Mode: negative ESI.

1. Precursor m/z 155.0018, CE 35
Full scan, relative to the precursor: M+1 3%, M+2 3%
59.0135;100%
Ion formula probably C3H7O5S-. The call may need more than this one scan. RT 1.4 min.
Candidates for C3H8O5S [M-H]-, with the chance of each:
- 45% LLQ, O=S(=O)(O)CC(O)CO
- 3% 2,2-dihydroxypropane-1-sulfonic acid, CC(O)(O)CS(=O)(=O)O
- 52% none of these
Peak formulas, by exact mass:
- 59.0135: C2H3O2- (CH4O3S lost)

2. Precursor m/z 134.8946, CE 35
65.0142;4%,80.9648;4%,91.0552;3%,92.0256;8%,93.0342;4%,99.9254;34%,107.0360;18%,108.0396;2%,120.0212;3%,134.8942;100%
Formula: undetermined. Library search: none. RT 1.5 min.

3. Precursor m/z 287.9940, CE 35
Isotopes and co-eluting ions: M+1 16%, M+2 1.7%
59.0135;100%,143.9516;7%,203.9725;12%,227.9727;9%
Fragments with one fitting formula: 59.0135 C2H3O2-. Ranked ion formulas (unconfirmed): C8H8N3O5P2-, score 0.17. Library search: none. RT 1.5 min.

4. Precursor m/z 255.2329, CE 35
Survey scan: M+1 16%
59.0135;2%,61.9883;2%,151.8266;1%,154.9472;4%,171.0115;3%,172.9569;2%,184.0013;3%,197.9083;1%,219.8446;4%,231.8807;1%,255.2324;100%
Ion formula probably C16H31O2-. RT 1.5 min.

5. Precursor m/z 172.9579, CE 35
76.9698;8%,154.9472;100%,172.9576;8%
Reads as inorganic or metal-containing ion. RT 1.5 min.

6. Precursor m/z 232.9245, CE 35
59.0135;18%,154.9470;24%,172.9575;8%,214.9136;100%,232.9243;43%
Reads as inorganic or metal-containing ion. RT 1.5 min.

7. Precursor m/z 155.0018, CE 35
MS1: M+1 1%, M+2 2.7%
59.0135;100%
Ion formula probably C3H7O5S-. The call may need more than this one scan. RT 1.5 min.
Candidates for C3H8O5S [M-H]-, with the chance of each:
- 45% LLQ, O=S(=O)(O)CC(O)CO
- 3% 2,2-dihydroxypropane-1-sulfonic acid, CC(O)(O)CS(=O)(=O)O
- 52% none of these
Peak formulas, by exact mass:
- 59.0135: C2H3O2- (CH4O3S lost)

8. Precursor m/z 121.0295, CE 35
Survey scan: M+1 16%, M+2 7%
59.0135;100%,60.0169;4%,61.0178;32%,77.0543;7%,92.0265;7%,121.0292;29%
Likely formula C7H6O2 ([M-H]-, ion C7H5O2-). RT 1.4 min.

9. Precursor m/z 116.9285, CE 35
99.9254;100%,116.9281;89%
Reads as inorganic or metal-containing ion. A better scan would help confirm this. RT 1.4 min.

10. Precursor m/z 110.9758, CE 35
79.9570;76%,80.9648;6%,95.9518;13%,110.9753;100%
Likely Methyl bisulfate, COS(=O)(=O)O (CH4O4S, [M-H]-). Likely class: Organic sulfuric acids and derivatives. RT 1.5 min.
Candidates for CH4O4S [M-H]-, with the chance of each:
- 81% Methyl bisulfate, COS(=O)(=O)O
- 19% none of these
Peak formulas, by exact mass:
- 80.9648: HO3S- (CH2O lost)
- 110.9753: CH3O4S- (precursor)

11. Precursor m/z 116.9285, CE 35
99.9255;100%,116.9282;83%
Reads as inorganic or metal-containing ion. A better scan would help confirm this. RT 1.5 min.

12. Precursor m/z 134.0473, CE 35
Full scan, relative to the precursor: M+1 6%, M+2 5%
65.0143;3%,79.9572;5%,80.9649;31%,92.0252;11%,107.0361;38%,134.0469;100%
Likely Adenine, Nc1nc[nH]c2ncnc1-2 (C5H5N5, [M-H]-). RT 1.4 min.
Candidates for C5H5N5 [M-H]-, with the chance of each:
- 89% Adenine, Nc1nc[nH]c2ncnc1-2
- 11% none of these
Peak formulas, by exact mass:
- 65.0143: C3HN2- (C2H3N3 lost)
- 92.0252: C4H2N3- (CH2N2 lost)
- 107.0361: C4H3N4- (HCN lost)
- 134.0469: C5H4N5- (precursor)

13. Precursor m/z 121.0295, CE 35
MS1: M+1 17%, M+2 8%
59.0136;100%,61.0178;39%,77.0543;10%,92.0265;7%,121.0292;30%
Likely formula C7H6O2 ([M-H]-, ion C7H5O2-). RT 1.5 min.

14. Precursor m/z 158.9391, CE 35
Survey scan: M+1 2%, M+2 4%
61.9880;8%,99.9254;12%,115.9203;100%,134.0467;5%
Reads as inorganic or metal-containing ion. RT 1.5 min.

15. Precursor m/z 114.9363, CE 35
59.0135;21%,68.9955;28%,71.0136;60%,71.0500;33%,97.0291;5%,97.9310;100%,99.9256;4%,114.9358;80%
Formula: undetermined. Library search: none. The spectrum may be mixed. RT 1.5 min.

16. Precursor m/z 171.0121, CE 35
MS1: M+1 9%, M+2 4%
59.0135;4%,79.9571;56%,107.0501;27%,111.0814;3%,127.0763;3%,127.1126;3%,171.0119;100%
Likely p-Toluenesulfonic acid, Cc1ccc(S(=O)(=O)O)cc1 (C7H8O3S, [M-H]-). Likely class: Benzene and substituted derivatives. RT 1.6 min.
Candidates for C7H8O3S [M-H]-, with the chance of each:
- 76% p-Toluenesulfonic acid, Cc1ccc(S(=O)(=O)O)cc1
- 5% 2-Methylbenzenesulfonic acid, Cc1ccccc1S(=O)(=O)O
- 19% none of these
Peak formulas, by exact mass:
- 59.0135: C2H3O2-
- 107.0501: C7H7O- (O2S lost)
- 171.0119: C7H7O3S- (precursor)

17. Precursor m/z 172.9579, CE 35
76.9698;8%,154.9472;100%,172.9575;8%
Reads as inorganic or metal-containing ion. RT 1.5 min.

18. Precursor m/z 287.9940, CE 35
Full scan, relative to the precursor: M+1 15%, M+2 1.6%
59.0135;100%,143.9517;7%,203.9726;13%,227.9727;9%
Fragments with one fitting formula: 59.0135 C2H3O2-. Ranked ion formulas (unconfirmed): C8H8N3O5P2-, score 0.09. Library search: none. RT 1.4 min.

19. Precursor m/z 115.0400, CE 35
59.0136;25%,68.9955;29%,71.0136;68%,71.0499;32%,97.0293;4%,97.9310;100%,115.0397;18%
The ion is C5H7O3-. The spectrum may be mixed. RT 1.5 min.

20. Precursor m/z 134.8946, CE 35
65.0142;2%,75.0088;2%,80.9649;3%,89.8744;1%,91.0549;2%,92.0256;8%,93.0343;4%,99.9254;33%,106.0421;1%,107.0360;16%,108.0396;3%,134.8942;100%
Formula: undetermined. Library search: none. RT 1.4 min.

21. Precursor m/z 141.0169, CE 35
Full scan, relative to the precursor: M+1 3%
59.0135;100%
Likely formula C4H8O4 ([M+Na-2H]-, ion C4H6NaO4-). This ion alone may not settle the call. RT 1.5 min.
Peak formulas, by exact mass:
- 59.0135: C2H3O2- (C2H3NaO2 lost)

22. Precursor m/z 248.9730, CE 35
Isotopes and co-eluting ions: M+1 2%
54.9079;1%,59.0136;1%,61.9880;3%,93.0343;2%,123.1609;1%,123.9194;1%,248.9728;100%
Formula: undetermined. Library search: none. RT 1.5 min.

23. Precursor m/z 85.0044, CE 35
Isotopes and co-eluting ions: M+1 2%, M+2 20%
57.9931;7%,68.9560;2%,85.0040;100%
Likely formula C2H2N2O2 ([M-H]-, ion C2HN2O2-). A better scan would help confirm this. RT 1.4 min.
Peak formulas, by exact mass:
- 57.9931: CNO2- (HCN lost)
- 85.0040: C2HN2O2- (precursor)

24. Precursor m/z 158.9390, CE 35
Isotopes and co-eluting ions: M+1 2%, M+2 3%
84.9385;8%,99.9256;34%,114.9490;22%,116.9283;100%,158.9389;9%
Reads as inorganic or metal-containing ion. RT 1.5 min.

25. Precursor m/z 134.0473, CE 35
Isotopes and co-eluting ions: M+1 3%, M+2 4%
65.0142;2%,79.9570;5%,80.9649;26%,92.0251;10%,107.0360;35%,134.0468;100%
Likely Adenine, Nc1nc[nH]c2ncnc1-2 (C5H5N5, [M-H]-). RT 1.5 min.
Candidates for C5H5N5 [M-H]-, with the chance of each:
- 89% Adenine, Nc1nc[nH]c2ncnc1-2
- 11% none of these
Peak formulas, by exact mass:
- 65.0142: C3HN2- (C2H3N3 lost)
- 92.0251: C4H2N3- (CH2N2 lost)
- 107.0360: C4H3N4- (HCN lost)
- 134.0468: C5H4N5- (precursor)

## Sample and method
Sample origin: Homo sapiens
Instrument: Thermo Orbitrap Fusion Lumos Tribrid
Sample: clinical group: leukemia; method: HILIC negative mode; material: pre-infusion CD19 CAR-T cells; sample source: CAR-T cells; outcome: Short term responders
Project: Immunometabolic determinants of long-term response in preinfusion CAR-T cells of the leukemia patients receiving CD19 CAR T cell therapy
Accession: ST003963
